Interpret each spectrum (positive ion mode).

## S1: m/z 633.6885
95.0851 8 C7H11+
97.1008 100 C7H13+
99.1165 3
109.1009 5 C8H13+
111.1165 65 C8H15+
113.1321 2
123.1169 2
125.1322 19 C9H17+
127.1477 2
139.1478 4
326.3777 18
327.3807 7
409.4398 12 C28H57O+
423.4560 14 C29H59O+
437.4709 14 C30H61O+
451.4861 4 C31H63O+
Call: Ion C44H89O+, likely [M+H]+ of C44H88O; structure open. Estimated probability 0.86. Retention time: 30.1 min.
Possible structures for C44H88O [M+H]+ (probability): 2-dotetracontyloxirane, CCCCCCCCCCCCCCCCCCCCCCCCCCCCCCCCCCCCCCCCCCC1CO1: 4%; tetratetracontan-22-one, CCCCCCCCCCCCCCCCCCCCCCC(=O)CCCCCCCCCCCCCCCCCCCCC: 4%; not listed: 92%

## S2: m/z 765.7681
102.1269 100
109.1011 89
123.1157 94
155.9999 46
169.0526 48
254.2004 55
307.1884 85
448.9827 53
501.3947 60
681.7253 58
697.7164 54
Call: Ion formula probably C50H101O4+. A better scan would help confirm this. Retention time: 30.1 min.

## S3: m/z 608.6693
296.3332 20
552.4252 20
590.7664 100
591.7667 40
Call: Ion formula probably C41H86NO+. A better scan would help confirm this. Retention time: 30.2 min.

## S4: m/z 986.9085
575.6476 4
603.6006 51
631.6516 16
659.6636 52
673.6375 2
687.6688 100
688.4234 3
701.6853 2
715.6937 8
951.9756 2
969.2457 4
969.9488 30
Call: Ion formula probably C63H120NO6+. Retention time: 30.2 min.

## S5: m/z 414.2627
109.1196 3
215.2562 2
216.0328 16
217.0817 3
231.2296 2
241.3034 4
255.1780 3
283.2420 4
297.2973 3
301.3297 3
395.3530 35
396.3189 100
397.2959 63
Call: Composition C25H36NO4+; not identified further. A better scan would help confirm this. Much of the strong signal is not assigned to this ion. Retention time: 30.2 min.

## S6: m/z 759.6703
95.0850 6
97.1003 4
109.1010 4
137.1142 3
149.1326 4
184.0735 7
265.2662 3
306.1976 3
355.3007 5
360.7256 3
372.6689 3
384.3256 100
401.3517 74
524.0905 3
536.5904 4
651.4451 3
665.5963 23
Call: Fragments with one fitting formula: 95.0850 C7H11+. Ranked ion formulas (unconfirmed): C44H92N2O5P+ (79% of fragment height). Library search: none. Retention time: 30.2 min.

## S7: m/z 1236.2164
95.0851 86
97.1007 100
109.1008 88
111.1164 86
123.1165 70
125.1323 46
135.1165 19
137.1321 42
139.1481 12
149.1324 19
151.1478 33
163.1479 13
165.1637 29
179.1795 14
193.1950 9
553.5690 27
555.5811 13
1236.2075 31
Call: Fragments with one fitting formula: 165.1637 C12H21+, 163.1479 C12H19+, 151.1478 C11H19+, 149.1324 C11H17+, 139.1481 C10H19+, 137.1321 C10H17+, 135.1165 C10H15+, 125.1323 C9H17+, 123.1165 C9H15+, 111.1164 C8H15+, 109.1008 C8H13+, 97.1007 C7H13+, 95.0851 C7H11+. No confident formula. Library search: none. Retention time: 30.2 min.

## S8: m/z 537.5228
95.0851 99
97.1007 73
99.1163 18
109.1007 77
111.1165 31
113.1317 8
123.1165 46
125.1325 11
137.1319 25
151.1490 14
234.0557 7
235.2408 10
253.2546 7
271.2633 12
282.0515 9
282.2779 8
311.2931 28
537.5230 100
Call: Ranked ion formulas (unconfirmed): C35H69O3+ (78% of fragment height). If right, neutral C35H68O3, [M+H]+. Assuming C35H69O3+: fragments: 311.2931 C20H39O2+, 271.2633 C17H35O2+, 235.2408 C17H31+, 137.1319 C10H17+, 125.1325 C9H17+, 123.1165 C9H15+, 113.1317 C8H17+, 111.1165 C8H15+, 109.1007 C8H13+, 99.1163 C7H15+, 97.1007 C7H13+, 95.0851 C7H11+. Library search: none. Retention time: 30.2 min.

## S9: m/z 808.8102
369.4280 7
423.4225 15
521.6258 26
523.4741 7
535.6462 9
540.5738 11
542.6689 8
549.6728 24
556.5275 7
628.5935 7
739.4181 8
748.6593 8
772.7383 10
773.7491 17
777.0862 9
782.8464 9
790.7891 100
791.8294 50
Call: Ion formula probably C52H106NO4+. Retention time: 30.3 min.

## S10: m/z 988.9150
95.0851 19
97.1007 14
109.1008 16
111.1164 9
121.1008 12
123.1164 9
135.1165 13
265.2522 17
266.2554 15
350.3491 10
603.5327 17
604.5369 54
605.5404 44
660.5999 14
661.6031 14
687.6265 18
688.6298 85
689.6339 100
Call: Composition C63H120NO6+; not identified further. What was isolated is the M+2 isotope of that ion. Retention time: 30.3 min.

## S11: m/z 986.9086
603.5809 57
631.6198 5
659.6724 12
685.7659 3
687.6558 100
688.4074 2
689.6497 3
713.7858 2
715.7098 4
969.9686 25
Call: Composition C63H120NO6+; not identified further. A better scan would help confirm this. Retention time: 30.3 min.

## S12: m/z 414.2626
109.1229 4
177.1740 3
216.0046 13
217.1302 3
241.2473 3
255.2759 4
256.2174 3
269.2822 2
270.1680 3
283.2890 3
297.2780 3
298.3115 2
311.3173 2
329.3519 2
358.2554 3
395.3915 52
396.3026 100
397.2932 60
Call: Composition C25H36NO4+; not identified further. A better scan would help confirm this. Much of the strong signal is not assigned to this ion. Retention time: 30.3 min.

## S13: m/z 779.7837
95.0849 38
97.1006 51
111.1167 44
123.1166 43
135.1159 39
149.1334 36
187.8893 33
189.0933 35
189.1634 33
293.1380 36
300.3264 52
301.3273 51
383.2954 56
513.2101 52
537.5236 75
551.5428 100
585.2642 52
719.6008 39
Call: Ion formula probably C51H103O4+. A better scan would help confirm this. Retention time: 30.3 min.

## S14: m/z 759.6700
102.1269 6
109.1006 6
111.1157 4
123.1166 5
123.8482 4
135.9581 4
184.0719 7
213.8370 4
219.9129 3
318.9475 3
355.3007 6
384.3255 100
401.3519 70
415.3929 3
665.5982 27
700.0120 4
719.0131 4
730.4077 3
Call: Fragments with one fitting formula: 109.1006 C8H13+, 102.1269 C6H16N+. Ranked ion formulas (unconfirmed): C44H92N2O5P+ (68% of fragment height). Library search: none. Retention time: 30.4 min.

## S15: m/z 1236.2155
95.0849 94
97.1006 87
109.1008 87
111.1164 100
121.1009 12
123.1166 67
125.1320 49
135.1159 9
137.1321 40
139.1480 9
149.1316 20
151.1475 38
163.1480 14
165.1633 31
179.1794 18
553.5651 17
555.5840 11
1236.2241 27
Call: Fragments with one fitting formula: 165.1633 C12H21+, 163.1480 C12H19+, 151.1475 C11H19+, 149.1316 C11H17+, 139.1480 C10H19+, 137.1321 C10H17+, 135.1159 C10H15+, 125.1320 C9H17+, 123.1166 C9H15+, 121.1009 C9H13+, 111.1164 C8H15+, 109.1008 C8H13+, 97.1006 C7H13+, 95.0849 C7H11+. No confident formula. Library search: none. Retention time: 30.4 min.

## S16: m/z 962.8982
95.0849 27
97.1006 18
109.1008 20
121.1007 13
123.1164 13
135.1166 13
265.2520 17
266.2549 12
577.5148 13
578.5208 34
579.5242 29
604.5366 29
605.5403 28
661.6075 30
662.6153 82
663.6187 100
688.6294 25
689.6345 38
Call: Ion formula probably C61H118NO6+. What was isolated is the M+2 isotope of that ion. Retention time: 30.4 min.

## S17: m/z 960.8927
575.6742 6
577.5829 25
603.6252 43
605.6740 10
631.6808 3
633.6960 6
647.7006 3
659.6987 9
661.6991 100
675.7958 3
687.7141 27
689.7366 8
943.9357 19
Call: Ion formula probably C61H118NO6+. Retention time: 30.4 min.

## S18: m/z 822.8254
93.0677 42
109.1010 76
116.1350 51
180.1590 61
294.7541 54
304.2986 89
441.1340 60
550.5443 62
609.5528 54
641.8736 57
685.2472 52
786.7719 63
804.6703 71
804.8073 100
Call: Ion formula probably C53H108NO4+. A better scan would help confirm this. Retention time: 30.4 min.

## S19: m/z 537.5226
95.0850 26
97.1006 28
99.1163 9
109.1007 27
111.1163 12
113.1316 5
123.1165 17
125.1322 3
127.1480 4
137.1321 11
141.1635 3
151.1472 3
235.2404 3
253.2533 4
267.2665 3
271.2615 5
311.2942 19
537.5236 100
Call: Ranked ion formulas (unconfirmed): C35H69O3+ (92% of fragment height). If right, neutral C35H68O3, [M+H]+. Assuming C35H69O3+: assigned ions: 311.2942 C20H39O2+, 271.2615 C17H35O2+, 267.2665 C18H35O+, 253.2533 C17H33O+, 235.2404 C17H31+, 151.1472 C11H19+, 141.1635 C10H21+, 137.1321 C10H17+, 127.1480 C9H19+, 125.1322 C9H17+, 123.1165 C9H15+, 113.1316 C8H17+, 111.1163 C8H15+, 109.1007 C8H13+, 99.1163 C7H15+, 97.1006 C7H13+, 95.0850 C7H11+. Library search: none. Retention time: 30.4 min.

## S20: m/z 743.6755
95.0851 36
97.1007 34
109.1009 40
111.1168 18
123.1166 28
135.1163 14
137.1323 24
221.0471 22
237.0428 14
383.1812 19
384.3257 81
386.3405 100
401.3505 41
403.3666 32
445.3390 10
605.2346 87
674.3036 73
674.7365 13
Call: Fragments with one fitting formula: 137.1323 C10H17+, 135.1163 C10H15+, 123.1166 C9H15+, 111.1168 C8H15+, 109.1009 C8H13+, 97.1007 C7H13+, 95.0851 C7H11+. No confident formula. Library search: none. Retention time: 30.4 min.

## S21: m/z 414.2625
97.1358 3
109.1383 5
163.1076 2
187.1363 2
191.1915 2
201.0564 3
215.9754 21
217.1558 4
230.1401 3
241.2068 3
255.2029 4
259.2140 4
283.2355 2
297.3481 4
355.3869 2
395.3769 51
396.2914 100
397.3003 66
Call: Composition C25H36NO4+; not identified further. A better scan would help confirm this. Much of the strong signal is not assigned to this ion. Retention time: 30.5 min.

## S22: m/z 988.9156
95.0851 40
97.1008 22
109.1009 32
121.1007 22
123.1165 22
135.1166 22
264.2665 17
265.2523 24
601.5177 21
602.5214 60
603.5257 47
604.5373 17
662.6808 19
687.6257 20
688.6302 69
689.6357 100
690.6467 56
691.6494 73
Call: Ion formula probably C63H120NO6+. What was isolated is the M+2 isotope of that ion. Retention time: 30.5 min.

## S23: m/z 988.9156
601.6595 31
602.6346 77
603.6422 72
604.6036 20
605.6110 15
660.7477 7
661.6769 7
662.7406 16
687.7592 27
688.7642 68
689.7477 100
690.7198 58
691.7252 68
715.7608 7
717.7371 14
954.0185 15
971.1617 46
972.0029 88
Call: Ion formula probably C63H120NO6+. What was isolated is the M+2 isotope of that ion. Retention time: 30.5 min.

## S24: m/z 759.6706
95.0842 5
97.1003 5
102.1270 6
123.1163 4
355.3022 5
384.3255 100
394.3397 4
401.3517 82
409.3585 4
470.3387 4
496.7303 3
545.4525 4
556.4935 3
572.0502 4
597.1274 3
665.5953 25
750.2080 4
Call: Fragments with one fitting formula: 102.1270 C6H16N+, 97.1003 C7H13+. No confident formula. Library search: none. Retention time: 30.5 min.

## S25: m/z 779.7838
95.0854 56 C7H11+
97.1009 68 C7H13+
116.0681 33
165.0900 41
337.2068 34
513.2163 43
551.5407 100 C36H71O3+
648.8151 40
659.4382 39
660.0068 35
761.7734 43 C51H101O3+
Call: Ion formula probably C51H103O4+. A better scan would help confirm this. Estimated probability 0.70. Retention time: 30.5 min.

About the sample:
Source given for the study: soil microbial community
Acquired on: LTQ Orbitrap Velos Pro
Preparation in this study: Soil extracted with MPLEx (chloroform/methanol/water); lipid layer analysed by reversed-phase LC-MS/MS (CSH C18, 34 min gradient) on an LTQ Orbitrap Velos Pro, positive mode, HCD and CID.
Sample: method: LC-MS/MS positive mode, reversed-phase lipidomics; treatment: rewetting with water to 19% gravimetric water; time: 180 min after wet-up; material: arid grassland soil
Title: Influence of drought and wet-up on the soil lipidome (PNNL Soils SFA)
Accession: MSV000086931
